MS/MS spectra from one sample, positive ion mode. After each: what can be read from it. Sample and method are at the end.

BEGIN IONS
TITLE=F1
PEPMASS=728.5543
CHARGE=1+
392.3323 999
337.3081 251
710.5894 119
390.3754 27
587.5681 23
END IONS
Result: Tentative composition C41H79NO7P+. This scan alone may not settle the call. Retention time: 21.9 min.

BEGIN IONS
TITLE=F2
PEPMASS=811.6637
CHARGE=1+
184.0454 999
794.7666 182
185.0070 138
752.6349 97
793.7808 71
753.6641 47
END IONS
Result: Tentative composition C47H92N2O6P+. This scan alone may not settle the call. Retention time: 21.9 min.

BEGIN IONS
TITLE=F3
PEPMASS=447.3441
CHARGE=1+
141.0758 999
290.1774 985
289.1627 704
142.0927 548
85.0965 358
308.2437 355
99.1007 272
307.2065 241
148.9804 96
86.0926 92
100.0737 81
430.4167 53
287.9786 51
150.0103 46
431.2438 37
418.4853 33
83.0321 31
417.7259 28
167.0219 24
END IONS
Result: Tentative composition C28H47O4+. This scan alone may not settle the call. Some main peaks are unassigned, so the spectrum may be mixed. Retention time: 22.1 min.

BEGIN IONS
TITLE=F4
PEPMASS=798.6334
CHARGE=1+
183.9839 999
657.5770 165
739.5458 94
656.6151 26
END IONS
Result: Tentative composition C46H89NO7P+. This scan alone may not settle the call. Some main peaks are unassigned, so the spectrum may be mixed. Retention time: 22.2 min.

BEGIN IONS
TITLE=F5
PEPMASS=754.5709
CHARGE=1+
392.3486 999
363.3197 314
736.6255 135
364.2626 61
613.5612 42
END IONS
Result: Tentative composition C43H81NO7P+. This scan alone may not settle the call. Retention time: 22.2 min.

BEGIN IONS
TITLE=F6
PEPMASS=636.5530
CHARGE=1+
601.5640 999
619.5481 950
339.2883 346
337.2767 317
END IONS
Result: Tentative composition C39H74NO5+. Retention time: 22.2 min.

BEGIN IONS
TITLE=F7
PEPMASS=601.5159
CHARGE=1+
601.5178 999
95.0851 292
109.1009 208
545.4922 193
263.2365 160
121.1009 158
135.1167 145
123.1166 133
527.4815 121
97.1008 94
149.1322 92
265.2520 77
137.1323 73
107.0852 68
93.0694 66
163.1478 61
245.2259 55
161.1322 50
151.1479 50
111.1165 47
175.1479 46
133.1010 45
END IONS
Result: C39H69O4+; most likely C39H70O5 as [M+H-H2O]+. No structure assigned. (p = 0.85). Retention time: 22.3 min.
Peak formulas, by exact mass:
601.5178: precursor
545.4922: C36H65O3+ (C3H4O lost)
527.4815: C36H63O2+ (C3H6O2 lost)
265.2520: C18H33O+
263.2365: C18H31O+
245.2259: C18H29+
175.1479: C13H19+
163.1478: C12H19+
161.1322: C12H17+
151.1479: C11H19+
149.1322: C11H17+
137.1323: C10H17+
135.1167: C10H15+
133.1010: C10H13+
123.1166: C9H15+
121.1009: C9H13+
111.1165: C8H15+
109.1009: C8H13+
107.0852: C8H11+
97.1008: C7H13+
95.0851: C7H11+
93.0694: C7H9+

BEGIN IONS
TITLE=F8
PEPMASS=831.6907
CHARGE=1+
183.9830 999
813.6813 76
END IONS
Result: Tentative composition C47H96N2O7P+. This scan alone may not settle the call. Some main peaks are unassigned, so the spectrum may be mixed. Retention time: 22.3 min.

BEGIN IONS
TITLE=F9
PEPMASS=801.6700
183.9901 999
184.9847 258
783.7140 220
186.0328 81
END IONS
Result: Tentative composition C46H92N2O6P+. What was isolated is the M+2 isotope of that ion. Retention time: 22.4 min.

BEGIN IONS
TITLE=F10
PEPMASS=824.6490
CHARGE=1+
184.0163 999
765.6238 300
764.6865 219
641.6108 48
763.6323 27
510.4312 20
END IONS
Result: The ion is C48H91NO7P+. This scan alone may not settle the call. Retention time: 22.4 min.

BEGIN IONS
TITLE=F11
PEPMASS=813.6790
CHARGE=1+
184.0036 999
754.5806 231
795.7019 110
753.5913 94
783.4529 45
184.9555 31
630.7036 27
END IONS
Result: Tentative composition C47H94N2O6P+. This scan alone may not settle the call. Retention time: 22.5 min.

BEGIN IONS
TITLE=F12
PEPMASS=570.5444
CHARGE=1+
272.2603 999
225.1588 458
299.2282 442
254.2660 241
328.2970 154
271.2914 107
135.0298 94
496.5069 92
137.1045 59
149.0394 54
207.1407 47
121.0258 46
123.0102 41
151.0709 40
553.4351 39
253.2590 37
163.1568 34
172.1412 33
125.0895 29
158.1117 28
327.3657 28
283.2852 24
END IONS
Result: Tentative composition C35H72NO4+. This scan alone may not settle the call. Retention time: 22.5 min.

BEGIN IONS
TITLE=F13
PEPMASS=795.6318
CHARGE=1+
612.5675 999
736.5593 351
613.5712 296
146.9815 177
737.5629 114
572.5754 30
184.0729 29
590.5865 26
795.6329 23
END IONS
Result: C44H89N2NaO6P+; most likely C44H89N2O6P as [M+Na]+. No structure assigned. Likely class: Sphingolipids. (p = 0.78). Retention time: 22.5 min.
Peak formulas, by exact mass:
795.6329: precursor
736.5593: C41H80NNaO6P+ (C3H9N lost)
146.9815: C2H5NaO4P+

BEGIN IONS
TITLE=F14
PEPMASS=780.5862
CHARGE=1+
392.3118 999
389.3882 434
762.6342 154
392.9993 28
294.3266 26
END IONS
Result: Tentative composition C45H83NO7P+. This scan alone may not settle the call. Retention time: 22.5 min.

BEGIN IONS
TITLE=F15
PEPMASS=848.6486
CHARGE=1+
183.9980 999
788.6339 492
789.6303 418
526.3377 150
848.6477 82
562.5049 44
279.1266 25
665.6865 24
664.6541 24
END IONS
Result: Tentative composition C50H91NO7P+. This scan alone may not settle the call. Some main peaks are unassigned, so the spectrum may be mixed. Retention time: 22.6 min.

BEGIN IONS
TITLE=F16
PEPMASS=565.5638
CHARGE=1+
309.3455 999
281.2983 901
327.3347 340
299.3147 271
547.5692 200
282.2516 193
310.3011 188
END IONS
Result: Tentative composition C36H73N2O2+. Some main peaks are unassigned, so the spectrum may be mixed. Retention time: 22.7 min.

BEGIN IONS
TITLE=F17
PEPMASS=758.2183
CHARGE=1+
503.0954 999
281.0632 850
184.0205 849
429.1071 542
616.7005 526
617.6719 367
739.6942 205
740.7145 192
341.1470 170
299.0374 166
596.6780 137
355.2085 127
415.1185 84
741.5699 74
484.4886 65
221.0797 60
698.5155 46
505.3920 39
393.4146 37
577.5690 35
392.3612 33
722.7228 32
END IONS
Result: Reads as siloxane background ion. This scan alone may not settle the call. (p = 0.93). Retention time: 22.7 min.

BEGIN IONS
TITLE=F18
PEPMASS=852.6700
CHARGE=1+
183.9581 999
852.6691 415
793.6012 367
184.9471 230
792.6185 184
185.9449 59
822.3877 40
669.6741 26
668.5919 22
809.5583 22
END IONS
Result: Tentative composition C50H93NO7P+. What was isolated is the M+2 isotope of that ion. Retention time: 22.7 min.

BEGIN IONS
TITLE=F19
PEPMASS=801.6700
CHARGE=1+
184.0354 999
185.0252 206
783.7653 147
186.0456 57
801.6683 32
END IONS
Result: Tentative composition C46H92N2O6P+. What was isolated is the M+2 isotope of that ion. (p = 0.55). Retention time: 22.8 min.

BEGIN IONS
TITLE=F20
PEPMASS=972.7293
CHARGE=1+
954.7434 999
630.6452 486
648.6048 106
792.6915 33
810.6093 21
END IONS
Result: The ion is C54H102NO13+. This scan alone may not settle the call. Some main peaks are unassigned, so the spectrum may be mixed. Retention time: 22.8 min.

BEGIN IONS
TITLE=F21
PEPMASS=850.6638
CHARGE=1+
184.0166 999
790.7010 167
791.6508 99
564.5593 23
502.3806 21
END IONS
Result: Tentative composition C50H93NO7P+. This scan alone may not settle the call. Retention time: 22.9 min.

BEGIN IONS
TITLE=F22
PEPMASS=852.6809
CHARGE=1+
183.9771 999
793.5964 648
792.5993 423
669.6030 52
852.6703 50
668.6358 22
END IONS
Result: Tentative composition C50H95NO7P+. This scan alone may not settle the call. (p = 0.74). Retention time: 23.1 min.
Peak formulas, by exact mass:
792.5993: C47H85O7P+•

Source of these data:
Organism or sample type: Homo sapiens
Mass spectrometer: LTQ Velos ETD
Study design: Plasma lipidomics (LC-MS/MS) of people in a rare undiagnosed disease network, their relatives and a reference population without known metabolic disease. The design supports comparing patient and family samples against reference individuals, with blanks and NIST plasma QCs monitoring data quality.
This injection: method: LC-MS/MS lipidomics positive mode; material: blood plasma; clinical group: undiagnosed disease network participant (proband or relative)
Study: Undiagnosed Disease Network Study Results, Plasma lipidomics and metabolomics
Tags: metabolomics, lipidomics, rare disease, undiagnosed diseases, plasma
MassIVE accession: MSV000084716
